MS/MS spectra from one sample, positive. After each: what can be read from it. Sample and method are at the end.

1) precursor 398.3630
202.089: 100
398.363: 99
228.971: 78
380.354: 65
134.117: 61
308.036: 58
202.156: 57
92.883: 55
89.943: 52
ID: Ion formula probably C24H48NO3+. A better scan would help confirm this. Much of the strong signal is not assigned to this ion. RT = 28.0 min Energy setting: 23.

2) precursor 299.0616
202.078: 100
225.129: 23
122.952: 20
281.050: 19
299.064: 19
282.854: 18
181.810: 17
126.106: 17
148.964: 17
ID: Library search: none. Ranked ion formulas (unconfirmed): C12H16N2O3PS+ (36% of fragment height). RT = 29.1 min Energy setting: 23.

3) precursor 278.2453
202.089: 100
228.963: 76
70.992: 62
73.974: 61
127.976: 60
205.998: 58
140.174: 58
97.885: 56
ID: Ion formula probably C16H33NNaO+. This ion alone may not settle the call. Much of the strong signal is not assigned to this ion. The spectrum may be mixed. RT = 28.4 min Energy setting: 23.

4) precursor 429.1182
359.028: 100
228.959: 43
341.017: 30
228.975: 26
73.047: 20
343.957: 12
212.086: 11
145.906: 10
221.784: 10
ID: Likely siloxane background ion. RT = 28.6 min Energy setting: 23.

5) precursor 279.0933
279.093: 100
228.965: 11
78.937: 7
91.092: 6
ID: Ion formula probably C18H16OP+. A better scan would help confirm this. RT = 26.3 min Energy setting: 23.

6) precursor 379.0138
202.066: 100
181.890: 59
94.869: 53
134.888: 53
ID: Likely inorganic or metal-containing ion. RT = 28.5 min Energy setting: 23.

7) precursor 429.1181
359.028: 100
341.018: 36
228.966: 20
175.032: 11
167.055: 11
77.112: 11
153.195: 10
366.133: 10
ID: Likely siloxane background ion. RT = 26.1 min Energy setting: 23.

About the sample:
Organism or sample type: Homo sapiens
Instrument: Thermo Orbitrap Exploris 240
Preparation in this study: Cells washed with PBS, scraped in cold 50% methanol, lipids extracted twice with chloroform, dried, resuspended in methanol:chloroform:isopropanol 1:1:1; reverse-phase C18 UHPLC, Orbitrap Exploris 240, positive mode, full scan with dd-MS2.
Material: cultured fibroblast cells
Time: 72 hours post infection
Treatment: mock infection
Strain: HFF-hTERT fibroblasts
Title: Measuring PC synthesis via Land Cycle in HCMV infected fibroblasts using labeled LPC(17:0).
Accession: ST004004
